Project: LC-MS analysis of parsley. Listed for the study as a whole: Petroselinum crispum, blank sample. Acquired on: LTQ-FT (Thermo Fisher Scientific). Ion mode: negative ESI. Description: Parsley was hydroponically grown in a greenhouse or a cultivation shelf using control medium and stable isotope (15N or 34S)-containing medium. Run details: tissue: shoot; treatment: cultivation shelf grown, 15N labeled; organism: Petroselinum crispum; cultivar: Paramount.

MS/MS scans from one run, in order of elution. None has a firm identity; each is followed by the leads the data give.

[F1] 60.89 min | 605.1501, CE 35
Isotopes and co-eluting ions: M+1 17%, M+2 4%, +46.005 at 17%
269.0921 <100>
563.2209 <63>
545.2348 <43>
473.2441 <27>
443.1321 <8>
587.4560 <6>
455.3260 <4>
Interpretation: Best ion formula, uncertain: C28H29O15-. This scan alone may not settle the call. Some main peaks are unassigned, so the spectrum may be mixed.

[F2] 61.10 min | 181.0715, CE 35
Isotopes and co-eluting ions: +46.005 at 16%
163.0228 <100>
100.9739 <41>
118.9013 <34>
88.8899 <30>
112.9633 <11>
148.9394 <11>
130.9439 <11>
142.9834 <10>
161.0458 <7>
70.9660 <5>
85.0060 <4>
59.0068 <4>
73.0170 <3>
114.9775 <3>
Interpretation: Best ion formula, uncertain: C6H13O6-. Some main peaks are unassigned, so the spectrum may be mixed.

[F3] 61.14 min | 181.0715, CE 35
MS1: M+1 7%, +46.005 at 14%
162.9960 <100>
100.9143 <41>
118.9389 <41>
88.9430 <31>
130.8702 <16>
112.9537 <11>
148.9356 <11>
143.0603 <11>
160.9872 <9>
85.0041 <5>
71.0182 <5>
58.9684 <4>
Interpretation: Best ion formula, uncertain: C6H13O6-. This scan alone may not settle the call. Some main peaks are unassigned, so the spectrum may be mixed.

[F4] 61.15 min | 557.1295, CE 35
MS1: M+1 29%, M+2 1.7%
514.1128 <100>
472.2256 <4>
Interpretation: Candidate ion formulas, none certain: C27H25O13-, score 0.79. If right, neutral C27H26O13, [M-H]-.

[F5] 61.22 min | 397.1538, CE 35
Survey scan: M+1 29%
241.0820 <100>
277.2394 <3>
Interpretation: Candidate ion formulas, none certain: C19H26ClN2O5-, score 0.09.

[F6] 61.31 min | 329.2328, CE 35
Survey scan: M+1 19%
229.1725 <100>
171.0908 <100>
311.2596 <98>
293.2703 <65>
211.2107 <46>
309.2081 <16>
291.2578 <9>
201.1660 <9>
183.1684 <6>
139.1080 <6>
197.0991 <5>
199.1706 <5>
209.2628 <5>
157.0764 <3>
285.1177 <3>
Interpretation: Best ion formula, uncertain: C18H33O5-. Some main peaks are unassigned, so the spectrum may be mixed.

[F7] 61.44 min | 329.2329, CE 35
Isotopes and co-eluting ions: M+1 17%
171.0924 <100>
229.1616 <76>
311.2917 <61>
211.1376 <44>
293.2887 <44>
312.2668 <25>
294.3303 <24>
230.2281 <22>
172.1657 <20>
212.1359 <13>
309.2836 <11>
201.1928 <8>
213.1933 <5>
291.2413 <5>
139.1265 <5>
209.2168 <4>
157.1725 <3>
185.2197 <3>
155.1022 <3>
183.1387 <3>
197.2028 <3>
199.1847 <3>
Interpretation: Best ion formula, uncertain: C18H33O5-. Some main peaks are unassigned, so the spectrum may be mixed.

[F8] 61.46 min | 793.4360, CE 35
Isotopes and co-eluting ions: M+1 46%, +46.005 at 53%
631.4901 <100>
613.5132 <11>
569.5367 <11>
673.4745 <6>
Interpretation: Best ion formula, uncertain: C42H65O14-. This scan alone may not settle the call. Some main peaks are unassigned, so the spectrum may be mixed.

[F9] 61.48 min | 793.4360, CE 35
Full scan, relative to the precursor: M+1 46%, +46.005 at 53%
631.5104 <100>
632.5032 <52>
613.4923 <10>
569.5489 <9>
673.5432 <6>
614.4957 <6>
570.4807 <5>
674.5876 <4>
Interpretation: Best ion formula, uncertain: C42H65O14-. This scan alone may not settle the call. Some main peaks are unassigned, so the spectrum may be mixed.

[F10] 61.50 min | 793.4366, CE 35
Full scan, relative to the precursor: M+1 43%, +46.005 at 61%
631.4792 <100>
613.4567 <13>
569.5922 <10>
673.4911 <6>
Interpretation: Best ion formula, uncertain: C42H65O14-. This scan alone may not settle the call. Some main peaks are unassigned, so the spectrum may be mixed.

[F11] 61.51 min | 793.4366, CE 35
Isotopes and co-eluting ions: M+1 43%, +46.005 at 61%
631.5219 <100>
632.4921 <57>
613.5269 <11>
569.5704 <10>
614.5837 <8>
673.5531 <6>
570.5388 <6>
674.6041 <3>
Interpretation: Best ion formula, uncertain: C42H65O14-. This scan alone may not settle the call. Some main peaks are unassigned, so the spectrum may be mixed.

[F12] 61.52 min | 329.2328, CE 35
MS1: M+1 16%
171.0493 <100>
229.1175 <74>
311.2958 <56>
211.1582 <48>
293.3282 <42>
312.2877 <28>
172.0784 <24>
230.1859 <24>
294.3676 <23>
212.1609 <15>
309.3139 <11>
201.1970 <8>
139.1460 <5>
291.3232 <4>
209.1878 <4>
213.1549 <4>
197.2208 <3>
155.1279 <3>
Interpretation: Best ion formula, uncertain: C18H33O5-. Some main peaks are unassigned, so the spectrum may be mixed.

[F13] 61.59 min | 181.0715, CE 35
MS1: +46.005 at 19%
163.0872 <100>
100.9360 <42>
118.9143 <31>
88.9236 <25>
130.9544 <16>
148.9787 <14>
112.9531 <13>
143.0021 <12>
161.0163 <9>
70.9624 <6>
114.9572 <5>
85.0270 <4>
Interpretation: Best ion formula, uncertain: C6H13O6-. This scan alone may not settle the call. Some main peaks are unassigned, so the spectrum may be mixed.

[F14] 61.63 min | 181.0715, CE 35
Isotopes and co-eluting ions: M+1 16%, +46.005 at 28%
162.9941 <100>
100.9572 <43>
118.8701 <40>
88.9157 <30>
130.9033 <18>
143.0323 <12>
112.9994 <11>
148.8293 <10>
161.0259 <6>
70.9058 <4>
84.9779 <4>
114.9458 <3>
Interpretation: Best ion formula, uncertain: C6H13O6-. This scan alone may not settle the call. Some main peaks are unassigned, so the spectrum may be mixed.

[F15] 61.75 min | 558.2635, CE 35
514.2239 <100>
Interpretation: Not annotated. The spectrum may be mixed.

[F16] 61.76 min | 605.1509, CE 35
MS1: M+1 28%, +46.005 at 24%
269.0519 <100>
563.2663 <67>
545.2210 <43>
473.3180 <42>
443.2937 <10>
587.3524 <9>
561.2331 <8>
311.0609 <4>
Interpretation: Best ion formula, uncertain: C28H29O15-. Some main peaks are unassigned, so the spectrum may be mixed.

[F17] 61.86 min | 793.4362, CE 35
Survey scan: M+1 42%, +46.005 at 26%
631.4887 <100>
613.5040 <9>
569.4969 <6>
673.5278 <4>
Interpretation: Ion formula C42H65O14-; adduct and structure open. This scan alone may not settle the call. Some main peaks are unassigned, so the spectrum may be mixed.

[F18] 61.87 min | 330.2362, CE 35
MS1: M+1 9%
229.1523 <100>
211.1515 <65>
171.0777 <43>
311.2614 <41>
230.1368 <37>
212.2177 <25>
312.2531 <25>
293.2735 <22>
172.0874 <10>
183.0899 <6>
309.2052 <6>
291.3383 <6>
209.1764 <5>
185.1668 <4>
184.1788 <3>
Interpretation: Best ion formula, uncertain: C18H33O5-. The selected precursor is its M+1 isotope peak.

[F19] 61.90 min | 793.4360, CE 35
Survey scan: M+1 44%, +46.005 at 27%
631.4576 <100> C38H63O7-
613.5491 <9>
569.5216 <8>
673.5573 <3>
Interpretation: Tentatively Wedelin, CC1(C)CCC2(C(=O)OC3OC(CO)C(O)C(O)C3O)CCC3(C)C(=CCC4C5(C)CCC(OC6OC(C(=O)O)C(O)C(O)C6O)C(C)(C)C5CCC43C)C2C1 or a related isomer (C42H66O14, [M-H]-). This scan alone may not settle the call. Estimated probability 0.67.
Chance of each structure for C42H66O14 [M-H]-: Wedelin, CC1(C)CCC2(C(=O)OC3OC(CO)C(O)C(O)C3O)CCC3(C)C(=CCC4C5(C)CCC(OC6OC(C(=O)O)C(O)C(O)C6O)C(C)(C)C5CCC43C)C2C1 0.14 | something else 0.86
